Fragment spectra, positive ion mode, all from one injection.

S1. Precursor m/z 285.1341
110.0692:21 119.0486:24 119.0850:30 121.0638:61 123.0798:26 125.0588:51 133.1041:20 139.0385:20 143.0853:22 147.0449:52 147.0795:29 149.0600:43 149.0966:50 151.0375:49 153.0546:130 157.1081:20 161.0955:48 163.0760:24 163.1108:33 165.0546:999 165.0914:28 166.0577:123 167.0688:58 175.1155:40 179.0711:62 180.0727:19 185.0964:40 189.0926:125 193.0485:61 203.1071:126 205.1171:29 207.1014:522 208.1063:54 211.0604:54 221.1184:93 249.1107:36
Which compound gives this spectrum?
Ion formula probably C14H21O6+. Another ion of the same compound would help confirm this. Elutes at 278 s.
Assigned peaks: 207.1014 C12H15O3+ (C2H6O3 lost); 167.0688 C9H11O3+ (C5H10O3 lost); 165.0546 C9H9O3+ (C5H12O3 lost); 161.0955 C11H13O+ (C3H8O5 lost); 153.0546 C8H9O3+ (C6H12O3 lost); 151.0375 C8H7O3+ (C6H14O3 lost); 149.0600 C9H9O2+ (C5H12O4 lost); 125.0588 C7H9O2+ (C7H12O4 lost); 121.0638 C8H9O+ (C6H12O5 lost)

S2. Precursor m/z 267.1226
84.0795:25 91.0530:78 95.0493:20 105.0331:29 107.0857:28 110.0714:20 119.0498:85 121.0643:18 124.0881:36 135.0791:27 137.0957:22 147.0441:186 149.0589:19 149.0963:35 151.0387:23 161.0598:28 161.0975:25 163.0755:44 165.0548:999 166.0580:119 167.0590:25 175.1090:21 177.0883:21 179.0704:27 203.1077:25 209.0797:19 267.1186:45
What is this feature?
Ion formula C14H19O5+; adduct and structure open. This scan alone may not settle the call. Elutes at 281 s.
Assigned peaks: 267.1186 C14H19O5+ (precursor); 165.0548 C9H9O3+ (C5H10O2 lost); 163.0755 C10H11O2+ (C4H8O3 lost); 147.0441 C9H7O2+ (C5H12O3 lost); 91.0530 C7H7+ (C7H12O5 lost)

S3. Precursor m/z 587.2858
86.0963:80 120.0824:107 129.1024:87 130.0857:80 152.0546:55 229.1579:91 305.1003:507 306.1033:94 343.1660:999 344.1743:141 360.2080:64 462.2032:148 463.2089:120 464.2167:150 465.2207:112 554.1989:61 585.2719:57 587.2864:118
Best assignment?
Ion C33H39N4O6+, likely [M+H]+ of C33H38N4O6; structure open. Likely class: Tetrapyrroles and derivatives. This scan alone may not settle the call. Elutes at 282 s.
Assigned peaks: 587.2864 C33H39N4O6+ (precursor); 464.2167 C26H30N3O5+ (C7H9NO lost); 463.2089 C28H31O6+ (C5H8N4 lost); 462.2032 C31H28NO3+ (C2H11N3O3 lost); 344.1743 C22H22N3O+; 343.1660 C22H21N3O+•; 305.1003 C16H17O6+; 229.1579 C16H21O+; 152.0546 C4H10NO5+; 130.0857 C6H12NO2+; 129.1024 C6H13N2O+; 86.0963 C5H12N+
Chance of each structure for C33H38N4O6 [M+H]+: C=CC1=C(C)C(Cc2[nH]c(C=C3N=C(CC4NC(=O)C(C)=C4C=C)C(C)=C3CCC(=O)O)c(CCC(=O)O)c2C)NC1=O (in silico), p=0.12; something else, p=0.88

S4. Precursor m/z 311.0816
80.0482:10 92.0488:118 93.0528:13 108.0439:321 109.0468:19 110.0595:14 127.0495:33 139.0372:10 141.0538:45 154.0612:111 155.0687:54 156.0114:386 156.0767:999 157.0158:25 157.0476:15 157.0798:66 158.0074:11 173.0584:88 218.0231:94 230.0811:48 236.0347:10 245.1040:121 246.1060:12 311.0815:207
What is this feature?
[M+H]+ of C12H14N4O4S, probably Sulfadimethoxine, COc1cc(NS(=O)(=O)c2ccc(N)cc2)nc(OC)n1. Likely class: Benzene and substituted derivatives. Elutes at 286 s.
Assigned peaks: 311.0815 C12H15N4O4S+ (precursor); 218.0231 C6H8N3O4S+ (*S(=O)(=O)Nc1cc(OC)nc(OC)n1); 156.0767 C6H10N3O2+ (*Nc1cc(OC)nc(OC)n1); 156.0114 C6H6NO2S+ (*S(=O)(=O)c1ccc(N)cc1); 154.0612 C6H8N3O2+ (*Nc1cc(OC)nc(OC)n1); 141.0538 C7H9O3+ (C5H6N4OS lost); 108.0439 C6H6NO+; 92.0488 C6H6N+ (*c1ccc(N)cc1)
Chance of each structure for C12H14N4O4S [M+H]+: Sulfadimethoxine, COc1cc(NS(=O)(=O)c2ccc(N)cc2)nc(OC)n1, p=0.79; sulphamoprine, COc1cc(OC)nc(NS(=O)(=O)c2ccc(N)cc2)n1, p=0.09; Sulfadoxine, COc1ncnc(NS(=O)(=O)c2ccc(N)cc2)c1OC, p=0.05; something else, p=0.07

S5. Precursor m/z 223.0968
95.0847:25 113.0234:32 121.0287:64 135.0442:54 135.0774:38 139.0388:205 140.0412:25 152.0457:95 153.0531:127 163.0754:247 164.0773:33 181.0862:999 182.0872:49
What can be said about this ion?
Ion formula C12H15O4+; adduct and structure open. Likely class: Fatty Acyls. Elutes at 311 s.
Assigned peaks: 181.0862 C10H13O3+ (C2H2O lost); 163.0754 C10H11O2+ (C2H4O2 lost); 153.0531 C8H9O3+ (C4H6O lost); 139.0388 C7H7O3+ (C5H8O lost); 135.0442 C8H7O2+ (C4H8O2 lost); 121.0287 C7H5O2+ (C5H10O2 lost)
Chance of each structure for C12H16O5 [M+H-H2O]+: CMPF, CCCc1oc(CCC(=O)O)c(C(=O)O)c1C, p=0.30; something else, p=0.70

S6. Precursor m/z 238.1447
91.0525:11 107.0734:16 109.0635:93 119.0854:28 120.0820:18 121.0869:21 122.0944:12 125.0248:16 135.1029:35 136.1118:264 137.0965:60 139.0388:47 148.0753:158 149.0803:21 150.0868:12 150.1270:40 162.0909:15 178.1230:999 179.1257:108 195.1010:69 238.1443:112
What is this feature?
Ion C13H20NO3+, likely [M+H]+ of C13H19NO3; structure open. This scan alone may not settle the call. Elutes at 331 s.
Assigned peaks: 238.1443 C13H20NO3+ (precursor); 195.1010 C11H15O3+ (C2H5N lost); 178.1230 C11H16NO+ (C2H4O2 lost); 148.0753 C9H10NO+ (C4H10O2 lost); 139.0388 C7H7O3+ (C6H13N lost); 137.0965 C9H13O+ (C4H7NO2 lost); 136.1118 C9H14N+ (C4H6O3 lost); 109.0635 C7H9O+ (C6H11NO2 lost)

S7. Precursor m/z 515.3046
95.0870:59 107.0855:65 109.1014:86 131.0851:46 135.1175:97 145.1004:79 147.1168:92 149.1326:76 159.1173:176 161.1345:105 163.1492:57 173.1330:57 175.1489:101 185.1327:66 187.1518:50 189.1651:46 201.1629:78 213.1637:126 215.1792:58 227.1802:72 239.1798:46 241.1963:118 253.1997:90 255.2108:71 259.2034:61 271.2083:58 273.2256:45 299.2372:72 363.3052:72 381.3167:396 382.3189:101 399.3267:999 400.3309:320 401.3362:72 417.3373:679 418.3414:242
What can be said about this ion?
Ion C27H47O7S+, likely [M+H]+ of C27H46O7S; structure open. Likely class: Steroids and steroid derivatives. Elutes at 346 s.
Assigned peaks: 399.3267 C24H47O2S+ (C3O5 lost); 381.3167 C24H45OS+ (C3H2O6 lost); 363.3052 C24H43S+ (C3H4O7 lost); 299.2372 C21H31O+; 271.2083 C16H31OS+; 255.2108 C19H27+; 215.1792 C16H23+; 213.1637 C16H21+; 201.1629 C15H21+; 187.1518 C11H23S+; 185.1327 C14H17+; 161.1345 C9H21S+; 149.1326 C11H17+; 147.1168 C11H15+; 145.1004 C11H13+; 131.0851 C10H11+; 109.1014 C8H13+; 107.0855 C8H11+

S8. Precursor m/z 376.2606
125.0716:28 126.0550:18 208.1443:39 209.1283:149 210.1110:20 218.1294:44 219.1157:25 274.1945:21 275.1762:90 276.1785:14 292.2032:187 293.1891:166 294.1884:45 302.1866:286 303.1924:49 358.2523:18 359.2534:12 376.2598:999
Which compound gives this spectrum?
[M+H]+ of C21H33N3O3, probably CC(C)(C)C(=O)Nc1cc(NC(=O)C(C)(C)C)cc(NC(=O)C(C)(C)C)c1. Likely class: Benzene and substituted derivatives. Elutes at 359 s.
Assigned peaks: 376.2598 C21H34N3O3+ (precursor); 292.2032 C18H28O3+•; 218.1294 C14H18O2+•; 210.1110 C11H16NO3+ (C10H18N2 lost); 209.1283 C11H17N2O2+ (C10H17NO lost); 208.1443 C11H18N3O+ (C10H16O2 lost); 126.0550 C6H8NO2+
Chance of each structure for C21H33N3O3 [M+H]+: CC(C)(C)C(=O)Nc1cc(NC(=O)C(C)(C)C)cc(NC(=O)C(C)(C)C)c1, p=0.71; something else, p=0.29

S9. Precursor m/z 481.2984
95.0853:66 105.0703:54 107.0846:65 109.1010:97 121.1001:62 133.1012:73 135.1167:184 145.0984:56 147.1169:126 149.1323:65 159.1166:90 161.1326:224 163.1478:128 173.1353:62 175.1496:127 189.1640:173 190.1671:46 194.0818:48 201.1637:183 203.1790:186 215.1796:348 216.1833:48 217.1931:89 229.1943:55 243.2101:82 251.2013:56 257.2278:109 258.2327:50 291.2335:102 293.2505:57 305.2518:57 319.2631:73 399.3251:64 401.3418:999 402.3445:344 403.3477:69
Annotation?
Ion C27H45O5S+, likely [M+H-2H2O]+ of C27H48O7S; structure open. Likely class: Steroids and steroid derivatives. Elutes at 362 s.
Assigned peaks: 401.3418 C27H45O2+ (SO3 lost); 399.3251 C27H43O2+ (H2O3S lost); 319.2631 C21H35O2+ (C6H10O3S lost); 291.2335 C16H35O2S+ (C11H10O3 lost); 257.2278 C16H33S+; 243.2101 C18H27+; 229.1943 C17H25+; 215.1796 C16H23+; 203.1790 C15H23+; 201.1637 C15H21+; 189.1640 C14H21+; 173.1353 C10H21S+; 163.1478 C12H19+; 161.1326 C12H17+; 159.1166 C12H15+; 149.1323 C11H17+; 147.1169 C11H15+; 135.1167 C10H15+; 133.1012 C10H13+; 121.1001 C9H13+; 109.1010 C8H13+; 107.0846 C8H11+; 105.0703 C8H9+; 95.0853 C7H11+

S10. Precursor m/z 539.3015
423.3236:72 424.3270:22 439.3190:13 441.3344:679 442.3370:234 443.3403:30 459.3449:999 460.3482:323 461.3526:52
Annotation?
Ion C27H48NaO7S+, likely [M+Na]+ of C27H48O7S; structure open. Likely class: Steroids and steroid derivatives. Elutes at 363 s.
Assigned peaks: 459.3449 C27H48NaO4+ (SO3 lost); 441.3344 C27H46NaO3+ (H2O4S lost); 423.3236 C24H48NaO2S+ (C3O5 lost)

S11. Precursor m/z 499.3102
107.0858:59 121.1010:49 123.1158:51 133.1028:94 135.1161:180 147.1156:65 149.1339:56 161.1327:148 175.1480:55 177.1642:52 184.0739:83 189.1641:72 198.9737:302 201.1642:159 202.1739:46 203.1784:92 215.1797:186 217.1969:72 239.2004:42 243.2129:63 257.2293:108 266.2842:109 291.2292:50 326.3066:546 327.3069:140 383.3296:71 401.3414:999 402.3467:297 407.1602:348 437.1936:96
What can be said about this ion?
Ion formula probably C27H47O6S+. Likely class: Steroids and steroid derivatives. Elutes at 368 s.
Assigned peaks: 401.3414 C27H45O2+ (H2O4S lost); 327.3069 C21H43S+ (C6H4O6 lost); 257.2293 C16H33S+; 243.2129 C15H31S+; 239.2004 C15H27O2+; 217.1969 C13H29S+; 215.1797 C16H23+; 203.1784 C15H23+; 189.1641 C14H21+; 175.1480 C13H19+; 161.1327 C12H17+; 147.1156 C11H15+; 135.1161 C10H15+; 123.1158 C9H15+; 121.1010 C9H13+; 107.0858 C8H11+

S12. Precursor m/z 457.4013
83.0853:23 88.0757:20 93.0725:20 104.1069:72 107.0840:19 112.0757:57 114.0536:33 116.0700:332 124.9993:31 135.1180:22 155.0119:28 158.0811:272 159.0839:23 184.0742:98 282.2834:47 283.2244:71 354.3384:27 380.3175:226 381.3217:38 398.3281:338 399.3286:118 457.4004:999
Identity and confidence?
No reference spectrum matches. No formula scored well. By mass alone: 158.0811 C7H12NO3+, 116.0700 C5H10NO2+, 112.0757 C6H10NO+, 104.1069 C5H14NO+, 88.0757 C4H10NO+, 83.0853 C6H11+. Commonly read as 104.1069 (choline), though other structures fit. Elutes at 370 s.

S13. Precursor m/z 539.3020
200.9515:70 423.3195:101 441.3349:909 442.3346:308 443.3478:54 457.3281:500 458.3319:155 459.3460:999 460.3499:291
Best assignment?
Ion formula C27H48NaO7S+; adduct and structure open. This scan alone may not settle the call. Elutes at 376 s.

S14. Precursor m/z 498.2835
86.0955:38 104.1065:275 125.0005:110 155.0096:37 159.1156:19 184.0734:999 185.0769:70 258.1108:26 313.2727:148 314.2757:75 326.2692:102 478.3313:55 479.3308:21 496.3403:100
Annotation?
A weak lead: LPS 16:0, C22H44NO9P, [M+H]+. Elutes at 401 s.
Assigned peaks: 326.2692 C19H36NO3+ (C3H9O6P lost); 313.2727 C19H37O3+ (C3H8NO6P lost); 184.0734 C5H15NO4P+; 104.1065 C5H14NO+

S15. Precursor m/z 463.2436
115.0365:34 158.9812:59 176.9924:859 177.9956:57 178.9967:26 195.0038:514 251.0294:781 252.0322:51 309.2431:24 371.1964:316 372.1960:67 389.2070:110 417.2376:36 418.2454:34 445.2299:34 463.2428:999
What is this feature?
A weak lead: LPG O-14:1, C20H41O8P, [M+Na]+. Elutes at 402 s.

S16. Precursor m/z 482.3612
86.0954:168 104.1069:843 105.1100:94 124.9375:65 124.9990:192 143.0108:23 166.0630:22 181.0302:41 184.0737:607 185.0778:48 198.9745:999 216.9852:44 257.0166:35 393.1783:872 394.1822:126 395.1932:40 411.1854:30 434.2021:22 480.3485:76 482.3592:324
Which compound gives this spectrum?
Ion formula C24H53NO6P+; adduct and structure open. This scan alone may not settle the call. Elutes at 405 s.

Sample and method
Species: Kyphosus hawaiiensis
Instrument: maXis
Preparation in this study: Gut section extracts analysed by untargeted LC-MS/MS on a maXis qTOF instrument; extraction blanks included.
Material: gut (foregut or midgut)
Setting: farmed
Treatment: mixed Sargassum and Gracilaria diet
Data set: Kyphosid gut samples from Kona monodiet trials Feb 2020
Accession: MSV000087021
